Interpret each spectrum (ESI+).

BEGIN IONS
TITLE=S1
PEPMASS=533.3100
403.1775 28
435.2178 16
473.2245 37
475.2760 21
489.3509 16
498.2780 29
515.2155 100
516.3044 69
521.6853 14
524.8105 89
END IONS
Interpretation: Tentative composition C30H45O8+. This scan alone may not settle the call. Some main peaks are unassigned, so the spectrum may be mixed. It comes off at 93 s.

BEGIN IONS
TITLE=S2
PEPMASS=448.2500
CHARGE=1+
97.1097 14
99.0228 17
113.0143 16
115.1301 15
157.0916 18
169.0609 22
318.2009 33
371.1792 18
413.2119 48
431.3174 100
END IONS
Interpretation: Neutral losses: H2O + NH3 to 413.2119. Fragments with one fitting formula: 169.0609 C7H9N2O3+. It comes off at 103 s.

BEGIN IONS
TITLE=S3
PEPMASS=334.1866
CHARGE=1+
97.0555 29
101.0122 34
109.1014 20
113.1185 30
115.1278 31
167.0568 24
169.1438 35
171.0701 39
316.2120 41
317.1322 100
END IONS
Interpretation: Fragments with one fitting formula: 167.0568 C6H7N4O2+, 109.1014 C8H13+. It comes off at 108 s.

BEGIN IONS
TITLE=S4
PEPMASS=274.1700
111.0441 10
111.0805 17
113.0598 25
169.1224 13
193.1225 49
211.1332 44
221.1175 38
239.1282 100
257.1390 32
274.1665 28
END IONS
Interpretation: Fragments with one fitting formula: 111.0805 C7H11O+. It comes off at 113 s.

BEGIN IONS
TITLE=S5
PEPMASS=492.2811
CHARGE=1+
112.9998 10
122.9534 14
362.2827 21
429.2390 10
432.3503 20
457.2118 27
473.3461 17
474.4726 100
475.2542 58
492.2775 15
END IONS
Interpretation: The ion is C23H42NO10+. This scan alone may not settle the call. Some main peaks are unassigned, so the spectrum may be mixed. It comes off at 138 s.

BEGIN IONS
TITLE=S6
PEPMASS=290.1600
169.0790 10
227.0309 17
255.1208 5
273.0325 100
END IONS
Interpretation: The ion is C13H24NO6+. This scan alone may not settle the call. Some main peaks are unassigned, so the spectrum may be mixed. It comes off at 142 s.

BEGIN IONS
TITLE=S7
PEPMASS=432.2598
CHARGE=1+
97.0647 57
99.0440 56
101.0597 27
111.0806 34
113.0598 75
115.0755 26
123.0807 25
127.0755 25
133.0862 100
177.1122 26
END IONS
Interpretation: Formula candidates: C21H38NO8+, score 0.85. Top candidate: [M+NH4]+ of C21H34O8. If C21H38NO8+: main product ions: 177.1122 C8H17O4+, 133.0862 C6H13O3+, 127.0755 C7H11O2+, 123.0807 C8H11O+, 115.0755 C6H11O2+, 113.0598 C6H9O2+, 111.0806 C7H11O+, 101.0597 C5H9O2+, 99.0440 C5H7O2+, 97.0647 C6H9O+. It comes off at 148 s.

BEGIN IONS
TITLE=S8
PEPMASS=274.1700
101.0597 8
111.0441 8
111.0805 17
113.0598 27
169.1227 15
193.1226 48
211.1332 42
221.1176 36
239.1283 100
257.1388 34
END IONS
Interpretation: Fragments with one fitting formula: 111.0805 C7H11O+. It comes off at 149 s.

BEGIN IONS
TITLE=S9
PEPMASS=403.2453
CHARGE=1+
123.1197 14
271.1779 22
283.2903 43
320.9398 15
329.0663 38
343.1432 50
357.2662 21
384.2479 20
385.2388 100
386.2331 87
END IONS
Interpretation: Tentative composition C22H36NaO5+. Some main peaks are unassigned, so the spectrum may be mixed. It comes off at 163 s.

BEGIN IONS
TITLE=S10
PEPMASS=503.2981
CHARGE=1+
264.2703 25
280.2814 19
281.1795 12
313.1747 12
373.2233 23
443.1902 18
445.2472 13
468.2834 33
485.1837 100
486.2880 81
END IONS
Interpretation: Tentative composition C27H44NaO7+. It comes off at 174 s.

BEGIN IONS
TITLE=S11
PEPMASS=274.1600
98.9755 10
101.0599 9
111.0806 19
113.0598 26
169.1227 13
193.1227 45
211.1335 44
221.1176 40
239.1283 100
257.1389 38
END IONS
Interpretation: Fragments with one fitting formula: 169.1227 C10H17O2+, 113.0598 C6H9O2+, 111.0806 C7H11O+, 101.0599 C5H9O2+. It comes off at 187 s.

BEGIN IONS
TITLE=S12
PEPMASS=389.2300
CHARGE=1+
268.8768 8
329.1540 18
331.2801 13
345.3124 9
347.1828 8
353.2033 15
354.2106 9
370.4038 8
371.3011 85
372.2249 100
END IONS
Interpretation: Tentative composition C21H34NaO5+. This scan alone may not settle the call. It comes off at 189 s.

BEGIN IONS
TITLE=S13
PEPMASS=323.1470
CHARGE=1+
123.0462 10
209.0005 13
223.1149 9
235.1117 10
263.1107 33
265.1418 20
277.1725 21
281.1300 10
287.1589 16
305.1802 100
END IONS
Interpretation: Tentative composition C15H24NaO6+. This ion alone may not settle the call. Some main peaks are unassigned, so the spectrum may be mixed. It comes off at 228 s.

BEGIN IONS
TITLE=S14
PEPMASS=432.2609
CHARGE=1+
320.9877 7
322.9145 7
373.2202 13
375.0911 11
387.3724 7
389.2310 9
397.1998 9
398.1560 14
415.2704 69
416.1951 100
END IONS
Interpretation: Tentative composition C21H38NO8+. This scan alone may not settle the call. Some main peaks are unassigned, so the spectrum may be mixed. It comes off at 230 s.

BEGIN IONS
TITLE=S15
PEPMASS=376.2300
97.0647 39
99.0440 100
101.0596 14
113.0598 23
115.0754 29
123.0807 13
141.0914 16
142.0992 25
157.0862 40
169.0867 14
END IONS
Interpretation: Formula candidates: C16H35NNaO7+, score 0.78. Top candidate: [M+Na]+ of C16H35NO7. If C16H35NNaO7+: fragment formulas: 169.0867 C9H13O3+, 157.0862 C8H13O3+, 141.0914 C8H13O2+, 123.0807 C8H11O+, 115.0754 C6H11O2+, 113.0598 C6H9O2+, 101.0596 C5H9O2+, 99.0440 C5H7O2+, 97.0647 C6H9O+. It comes off at 243 s.

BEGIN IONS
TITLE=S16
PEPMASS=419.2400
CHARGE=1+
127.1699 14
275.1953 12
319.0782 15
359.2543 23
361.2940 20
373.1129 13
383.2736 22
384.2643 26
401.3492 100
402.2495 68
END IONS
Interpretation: No annotation. It comes off at 263 s.

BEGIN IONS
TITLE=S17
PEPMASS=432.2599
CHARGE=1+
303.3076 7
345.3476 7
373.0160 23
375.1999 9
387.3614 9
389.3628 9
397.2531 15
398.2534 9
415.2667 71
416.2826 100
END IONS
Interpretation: Tentative composition C21H38NO8+. This scan alone may not settle the call. Some main peaks are unassigned, so the spectrum may be mixed. It comes off at 292 s.

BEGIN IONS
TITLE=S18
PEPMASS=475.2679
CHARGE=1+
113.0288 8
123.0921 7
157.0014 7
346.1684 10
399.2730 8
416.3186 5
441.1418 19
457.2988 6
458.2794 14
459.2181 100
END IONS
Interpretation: Tentative composition C25H40NaO7+. This scan alone may not settle the call. Some main peaks are unassigned, so the spectrum may be mixed. It comes off at 294 s.

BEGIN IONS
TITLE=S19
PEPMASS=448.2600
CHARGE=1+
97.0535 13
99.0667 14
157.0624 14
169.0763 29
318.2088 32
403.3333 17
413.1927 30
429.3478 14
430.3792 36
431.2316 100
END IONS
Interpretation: Tentative composition C27H34N3O3+. It comes off at 317 s.

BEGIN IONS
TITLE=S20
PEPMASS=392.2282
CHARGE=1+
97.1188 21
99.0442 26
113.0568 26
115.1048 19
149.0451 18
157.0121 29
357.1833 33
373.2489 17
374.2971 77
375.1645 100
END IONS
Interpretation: Tentative composition C18H34NO8+. Some main peaks are unassigned, so the spectrum may be mixed. It comes off at 330 s.

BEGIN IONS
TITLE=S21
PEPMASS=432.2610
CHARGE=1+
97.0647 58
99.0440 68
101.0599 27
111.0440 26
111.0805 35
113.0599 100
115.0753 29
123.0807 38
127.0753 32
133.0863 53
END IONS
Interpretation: Fragments with one fitting formula: 133.0863 C6H13O3+, 127.0753 C7H11O2+, 123.0807 C8H11O+, 115.0753 C6H11O2+, 113.0599 C6H9O2+, 111.0805 C7H11O+, 111.0440 C6H7O2+, 101.0599 C5H9O2+, 99.0440 C5H7O2+, 97.0647 C6H9O+. Possible markers: 133.0863 (polyethylene glycol unit). Formula candidates: C21H38NO8+, score 0.13; C22H42NO3S2+, score 0.12. It comes off at 334 s.

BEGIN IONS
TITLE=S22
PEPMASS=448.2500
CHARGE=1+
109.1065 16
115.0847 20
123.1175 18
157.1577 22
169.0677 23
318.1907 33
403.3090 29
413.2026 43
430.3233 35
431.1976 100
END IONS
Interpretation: Fragments with one fitting formula: 123.1175 C9H15+. It comes off at 357 s.

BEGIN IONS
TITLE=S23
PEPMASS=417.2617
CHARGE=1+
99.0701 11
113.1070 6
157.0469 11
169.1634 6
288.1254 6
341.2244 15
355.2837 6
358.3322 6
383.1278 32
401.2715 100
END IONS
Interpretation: Tentative composition C18H42O8P+. This ion alone may not settle the call. Some main peaks are unassigned, so the spectrum may be mixed. It comes off at 360 s.

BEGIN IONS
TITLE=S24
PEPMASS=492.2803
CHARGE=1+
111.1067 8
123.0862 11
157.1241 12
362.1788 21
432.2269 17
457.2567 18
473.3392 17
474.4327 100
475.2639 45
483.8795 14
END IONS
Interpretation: The ion is C23H42NO10+. This scan alone may not settle the call. Some main peaks are unassigned, so the spectrum may be mixed. It comes off at 382 s.

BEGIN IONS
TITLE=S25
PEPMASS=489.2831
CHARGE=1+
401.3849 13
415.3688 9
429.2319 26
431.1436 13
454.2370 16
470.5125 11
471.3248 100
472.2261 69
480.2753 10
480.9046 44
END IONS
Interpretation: Tentative composition C26H42NaO7+. This scan alone may not settle the call. Some main peaks are unassigned, so the spectrum may be mixed. It comes off at 385 s.

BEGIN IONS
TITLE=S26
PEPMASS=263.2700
104.9924 20
123.0807 5
132.1386 100 C7H18NO+
137.0966 3
203.1071 4
217.1596 4
245.1175 7
245.1539 10
245.1903 4
245.2269 6
END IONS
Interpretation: Tentative composition C14H35N2O2+. Estimated probability 0.74. It comes off at 392 s.

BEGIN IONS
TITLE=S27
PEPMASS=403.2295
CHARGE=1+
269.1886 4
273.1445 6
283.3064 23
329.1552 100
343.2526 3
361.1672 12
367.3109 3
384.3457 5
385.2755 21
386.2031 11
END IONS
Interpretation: Neutral losses: NH3 to 386.2031. Formula candidates: C15H35N2O10+, score 0.11. It comes off at 416 s.

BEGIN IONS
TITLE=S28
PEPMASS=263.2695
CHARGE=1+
104.9923 18
123.0806 4
132.1385 100 C7H18NO+
137.0962 4
203.1071 5
217.1228 4
217.1591 4
245.1174 4
245.1543 8
245.2272 4
END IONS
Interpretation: Tentative composition C14H35N2O2+. Estimated probability 0.74. It comes off at 425 s.

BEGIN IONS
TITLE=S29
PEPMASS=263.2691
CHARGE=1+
104.9923 18
109.1011 3
123.0806 4
132.1385 100 C7H18NO+
203.1070 5
217.1222 3
217.1595 5
245.1178 4
245.1539 8
245.2259 4
END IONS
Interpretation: Tentative composition C14H35N2O2+. Estimated probability 0.74. It comes off at 464 s.

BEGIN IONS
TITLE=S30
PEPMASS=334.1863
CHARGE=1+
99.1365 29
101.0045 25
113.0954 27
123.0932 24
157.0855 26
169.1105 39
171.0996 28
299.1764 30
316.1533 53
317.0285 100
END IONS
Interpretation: The ion is C15H28NO7+. This scan alone may not settle the call. Some main peaks are unassigned, so the spectrum may be mixed. It comes off at 468 s.

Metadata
Instrument: LTQ Velos ETD
Sample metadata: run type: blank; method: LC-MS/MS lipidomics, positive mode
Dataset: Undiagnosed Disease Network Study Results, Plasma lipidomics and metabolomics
